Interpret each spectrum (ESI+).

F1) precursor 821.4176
Strong, > 20 %:
127.0867 [C6H11N2O+]; 155.0816 [C7H11N2O2+]; 169.1334 [C9H17N2O+]; 171.0766 [C7H11N2O3+]; 693.3543; 821.4171 [precursor]
Weak, ≤ 20 %:
86.0604 [C4H8NO+]; 187.1080 [C8H15N2O3+]; 226.1189 [C10H16N3O3+]; 244.1290 [C10H18N3O4+]; 268.1284 [C12H18N3O4+]; 339.2023; 521.2717; 578.2962
Interpretation: Likely formula C36H56N10O12 ([M+H]+, ion C36H57N10O12+). A better scan would help confirm this. (p = 0.72). Observed at 1.7 min.

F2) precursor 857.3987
Strong, > 20 %:
331.1611; 501.2308
Weak, ≤ 20 %:
86.0602 [C4H8NO+]; 127.0867 [C6H11N2O+]; 145.0609 [C5H9N2O3+]; 157.0975 [C7H13N2O2+]; 171.0766 [C7H11N2O3+]; 185.0921 [C8H13N2O3+]; 201.1233 [C9H17N2O3+]; 229.1181 [C10H17N2O4+]; 234.1081 [C8H16N3O5+]; 286.1393 [C12H20N3O5+]; 337.1513; 355.1601
Interpretation: Likely formula C35H56N10O15 ([M+H]+, ion C35H57N10O15+). (p = 0.77). Observed at 1.7 min.

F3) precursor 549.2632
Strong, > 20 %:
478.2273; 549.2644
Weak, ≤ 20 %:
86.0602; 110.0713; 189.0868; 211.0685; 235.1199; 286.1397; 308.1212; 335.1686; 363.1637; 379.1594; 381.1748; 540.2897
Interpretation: Likely formula C23H38N6O8 ([M+Na]+, ion C23H38N6NaO8+). Another ion of the same compound would help confirm this. (p = 0.88). Observed at 1.7 min.

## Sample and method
Organism: Pseudomonas sp. 1606
Mass spectrometer: Q Exactive
Preparation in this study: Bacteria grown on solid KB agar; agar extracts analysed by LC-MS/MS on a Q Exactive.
Study design: Interaction between Pseudomonas sp. 1606 and Bacillus velezensis FZB42 grown on solid KB medium. Monocultures, co-cultures with FZB42 and mutants, and interaction areas were sampled at 24 h and 48 h.
Time: 24 h
Project: Pseud Bac interaction
